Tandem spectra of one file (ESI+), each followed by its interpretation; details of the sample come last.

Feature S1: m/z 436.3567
[125.000,11] <C2H6O4P+>
[167.898,1]
[184.074,14] <C5H15NO4P+>
[300.821,1]
[383.426,1]
[436.357,100] <C23H51NO4P+ (precursor)>
ID: Likely formula C23H50NO4P ([M+H]+, ion C23H51NO4P+). Confidence 0.71. Retention time: 567 s.
Candidates, with the chance of each: 2-[hydroxy(octadecoxy)phosphoryl]oxyethyl-trimethylazanium, CCCCCCCCCCCCCCCCCCOP(=O)([O-])OCC[N+](C)(C)C as [M+H]+: 0.43; CCCCCCCCCCCCCCCCC(C)OP(=O)(O)OCC[N+](C)(C)C as [M]+: 0.08; CCCCCCCCCCCOP(=O)([O-])OCC[N+](C)(C)CCCCCCCC as [M+H]+: 0.06; CCCCCCCCCCCCCCC(CCC)OP(=O)(O)OCC[N+](C)(C)C as [M]+: 0.05; not listed: 0.38

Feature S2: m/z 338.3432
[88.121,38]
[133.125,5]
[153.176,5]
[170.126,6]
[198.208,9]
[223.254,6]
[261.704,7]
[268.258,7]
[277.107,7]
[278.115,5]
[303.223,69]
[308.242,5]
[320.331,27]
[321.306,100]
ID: Tentative composition C22H44NO+. Retention time: 562 s.

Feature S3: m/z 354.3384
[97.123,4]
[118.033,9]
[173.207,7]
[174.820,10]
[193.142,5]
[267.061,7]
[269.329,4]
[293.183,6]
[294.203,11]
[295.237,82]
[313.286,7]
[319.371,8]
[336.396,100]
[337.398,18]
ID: Tentative composition C22H44NO2+. A better scan would help confirm this. Much of the strong signal is not assigned to this ion. Retention time: 540 s.

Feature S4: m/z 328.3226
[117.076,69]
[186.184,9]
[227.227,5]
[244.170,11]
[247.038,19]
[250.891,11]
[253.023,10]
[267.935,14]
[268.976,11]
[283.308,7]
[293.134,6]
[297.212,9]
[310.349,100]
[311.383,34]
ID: Tentative composition C20H42NO2+. Much of the strong signal is not assigned to this ion. Retention time: 552 s.

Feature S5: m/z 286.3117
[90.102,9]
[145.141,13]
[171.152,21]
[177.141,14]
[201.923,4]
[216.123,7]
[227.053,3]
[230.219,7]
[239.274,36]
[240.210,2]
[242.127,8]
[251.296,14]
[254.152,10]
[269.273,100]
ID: Tentative composition C18H40NO+. Retention time: 523 s.

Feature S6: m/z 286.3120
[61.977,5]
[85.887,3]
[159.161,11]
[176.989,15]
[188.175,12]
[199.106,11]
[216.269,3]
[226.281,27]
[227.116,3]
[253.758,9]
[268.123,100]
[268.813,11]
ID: Tentative composition C18H40NO+. A better scan would help confirm this. Much of the strong signal is not assigned to this ion. Retention time: 533 s.

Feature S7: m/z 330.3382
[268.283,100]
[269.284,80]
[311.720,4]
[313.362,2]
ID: Tentative composition C20H44NO2+. Much of the strong signal is not assigned to this ion. Retention time: 516 s.

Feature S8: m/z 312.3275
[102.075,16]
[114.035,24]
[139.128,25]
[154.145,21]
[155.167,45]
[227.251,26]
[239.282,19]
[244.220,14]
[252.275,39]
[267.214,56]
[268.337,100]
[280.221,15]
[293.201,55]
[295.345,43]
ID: Tentative composition C20H42NO+. A better scan would help confirm this. Much of the strong signal is not assigned to this ion. Retention time: 565 s.

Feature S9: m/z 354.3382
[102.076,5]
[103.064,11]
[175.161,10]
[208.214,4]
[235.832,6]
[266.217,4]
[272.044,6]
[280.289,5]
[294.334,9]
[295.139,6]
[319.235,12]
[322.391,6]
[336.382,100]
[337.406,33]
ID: Tentative composition C22H44NO2+. A better scan would help confirm this. Much of the strong signal is not assigned to this ion. Retention time: 560 s.

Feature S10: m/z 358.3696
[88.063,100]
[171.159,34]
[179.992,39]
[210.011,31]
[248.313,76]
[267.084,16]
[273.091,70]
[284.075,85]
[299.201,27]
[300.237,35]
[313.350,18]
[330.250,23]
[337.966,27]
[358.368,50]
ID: Tentative composition C22H48NO2+. Retention time: 551 s.

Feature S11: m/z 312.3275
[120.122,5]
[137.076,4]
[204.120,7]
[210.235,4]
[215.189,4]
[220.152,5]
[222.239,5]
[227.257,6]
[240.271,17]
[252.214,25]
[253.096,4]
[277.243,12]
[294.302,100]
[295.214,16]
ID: Tentative composition C20H42NO+. A better scan would help confirm this. Much of the strong signal is not assigned to this ion. Retention time: 574 s.

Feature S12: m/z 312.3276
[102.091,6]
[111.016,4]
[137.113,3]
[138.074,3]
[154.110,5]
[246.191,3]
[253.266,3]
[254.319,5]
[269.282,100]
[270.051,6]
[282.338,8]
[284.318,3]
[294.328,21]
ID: Tentative composition C20H42NO+. Another ion of the same compound would help confirm this. Retention time: 525 s.

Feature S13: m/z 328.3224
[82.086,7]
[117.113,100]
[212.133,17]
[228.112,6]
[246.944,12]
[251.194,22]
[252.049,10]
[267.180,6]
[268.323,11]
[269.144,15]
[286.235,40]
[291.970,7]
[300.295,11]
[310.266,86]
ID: Ion formula C20H42NO2+; adduct and structure open. Much of the strong signal is not assigned to this ion. Retention time: 522 s.

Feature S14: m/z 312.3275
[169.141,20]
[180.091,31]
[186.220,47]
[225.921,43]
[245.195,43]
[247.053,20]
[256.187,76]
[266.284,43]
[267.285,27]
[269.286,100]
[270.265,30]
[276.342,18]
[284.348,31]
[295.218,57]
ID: Tentative composition C20H42NO+. Much of the strong signal is not assigned to this ion. Retention time: 544 s.

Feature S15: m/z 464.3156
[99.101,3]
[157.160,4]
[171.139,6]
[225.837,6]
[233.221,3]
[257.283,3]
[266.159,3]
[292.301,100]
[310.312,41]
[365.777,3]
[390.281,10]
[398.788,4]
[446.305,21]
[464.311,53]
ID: Precursor loses H2O to 446.305. Tentative formulas, best first: C23H47NO6P+, score 0.91. If right, neutral C23H46NO6P, [M+H]+. If C23H47NO6P+: peaks explained: 446.305 C23H45NO5P+, 310.312 C20H40NO+, 292.301 C20H38N+, 171.139 C10H19O2+. Retention time: 536 s.

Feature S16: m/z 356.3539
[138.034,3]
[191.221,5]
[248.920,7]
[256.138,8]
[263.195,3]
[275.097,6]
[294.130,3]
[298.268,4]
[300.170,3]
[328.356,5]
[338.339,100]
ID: Tentative composition C22H46NO2+. Retention time: 539 s.

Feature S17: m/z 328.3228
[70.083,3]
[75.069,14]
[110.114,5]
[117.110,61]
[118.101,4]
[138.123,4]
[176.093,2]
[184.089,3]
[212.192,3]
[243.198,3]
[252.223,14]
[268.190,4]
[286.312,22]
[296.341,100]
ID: Tentative composition C20H42NO2+. Much of the strong signal is not assigned to this ion. Retention time: 532 s.

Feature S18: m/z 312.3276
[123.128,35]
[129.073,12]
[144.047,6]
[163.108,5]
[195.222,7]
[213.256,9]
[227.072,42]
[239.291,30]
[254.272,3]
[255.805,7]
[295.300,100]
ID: Tentative composition C20H42NO+. Much of the strong signal is not assigned to this ion. Retention time: 555 s.

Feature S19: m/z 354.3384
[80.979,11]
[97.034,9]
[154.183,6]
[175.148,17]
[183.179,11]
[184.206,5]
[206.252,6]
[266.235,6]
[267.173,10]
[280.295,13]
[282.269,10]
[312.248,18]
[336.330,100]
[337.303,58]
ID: Tentative composition C22H44NO2+. Much of the strong signal is not assigned to this ion. Retention time: 550 s.

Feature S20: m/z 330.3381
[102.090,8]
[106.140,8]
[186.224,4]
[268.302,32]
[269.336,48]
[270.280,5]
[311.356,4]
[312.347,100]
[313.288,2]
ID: Ion formula C20H44NO2+; adduct and structure open. Much of the strong signal is not assigned to this ion. Retention time: 557 s.

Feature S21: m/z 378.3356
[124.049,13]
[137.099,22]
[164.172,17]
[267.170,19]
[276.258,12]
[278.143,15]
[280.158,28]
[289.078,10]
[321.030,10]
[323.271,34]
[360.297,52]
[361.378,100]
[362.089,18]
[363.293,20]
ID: Tentative composition C22H45NNaO2+. Another ion of the same compound would help confirm this. Much of the strong signal is not assigned to this ion. Retention time: 568 s.

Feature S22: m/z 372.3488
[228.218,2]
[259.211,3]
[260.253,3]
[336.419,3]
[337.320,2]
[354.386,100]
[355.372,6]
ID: Ion formula C22H46NO3+; adduct and structure open. A better scan would help confirm this. Much of the strong signal is not assigned to this ion. Retention time: 517 s.

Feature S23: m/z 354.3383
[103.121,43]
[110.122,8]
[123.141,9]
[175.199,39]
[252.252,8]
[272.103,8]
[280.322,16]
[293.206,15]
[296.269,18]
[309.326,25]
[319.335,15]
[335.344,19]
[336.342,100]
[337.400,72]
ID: Tentative composition C22H44NO2+. A better scan would help confirm this. Much of the strong signal is not assigned to this ion. Retention time: 519 s.

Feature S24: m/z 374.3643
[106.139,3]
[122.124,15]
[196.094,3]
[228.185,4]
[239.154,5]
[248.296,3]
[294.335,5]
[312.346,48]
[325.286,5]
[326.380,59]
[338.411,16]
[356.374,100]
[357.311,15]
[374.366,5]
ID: Tentative composition C22H48NO3+. A better scan would help confirm this. Much of the strong signal is not assigned to this ion. Retention time: 575 s.

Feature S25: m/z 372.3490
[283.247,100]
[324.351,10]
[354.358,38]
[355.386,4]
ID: Tentative composition C22H46NO3+. Much of the strong signal is not assigned to this ion. Retention time: 537 s.

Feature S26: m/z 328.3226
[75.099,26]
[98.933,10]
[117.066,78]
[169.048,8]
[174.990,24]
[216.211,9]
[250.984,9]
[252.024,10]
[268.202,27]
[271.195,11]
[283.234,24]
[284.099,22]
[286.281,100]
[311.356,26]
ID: Tentative composition C20H42NO2+. Much of the strong signal is not assigned to this ion. Retention time: 562 s.

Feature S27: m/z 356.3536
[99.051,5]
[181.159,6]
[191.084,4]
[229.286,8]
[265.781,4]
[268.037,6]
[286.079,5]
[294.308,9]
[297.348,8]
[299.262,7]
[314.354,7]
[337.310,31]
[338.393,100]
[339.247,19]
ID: Tentative composition C22H46NO2+. Much of the strong signal is not assigned to this ion. Retention time: 529 s.

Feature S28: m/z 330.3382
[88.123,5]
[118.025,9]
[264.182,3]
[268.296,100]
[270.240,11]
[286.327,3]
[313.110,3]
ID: Ion formula C20H44NO2+; adduct and structure open. Much of the strong signal is not assigned to this ion. Retention time: 547 s.

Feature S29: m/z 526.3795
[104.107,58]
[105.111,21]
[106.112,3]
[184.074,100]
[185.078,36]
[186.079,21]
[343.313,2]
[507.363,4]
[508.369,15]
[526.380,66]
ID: Ion formula C26H55NO7P+; adduct and structure open. Likely class: Glycerophospholipids. The selected precursor is its M+2 isotope peak. Confidence 0.96. Retention time: 558 s.

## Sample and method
Organism: Homo sapiens
Mass spectrometer: LTQ Orbitrap Velos
Preparation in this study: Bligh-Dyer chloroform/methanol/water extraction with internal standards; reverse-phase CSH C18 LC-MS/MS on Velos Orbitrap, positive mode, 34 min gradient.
Material: cells
Strain: HEK293T
Time: 48 h
Treatment: viral protein orf7b plasmid
Data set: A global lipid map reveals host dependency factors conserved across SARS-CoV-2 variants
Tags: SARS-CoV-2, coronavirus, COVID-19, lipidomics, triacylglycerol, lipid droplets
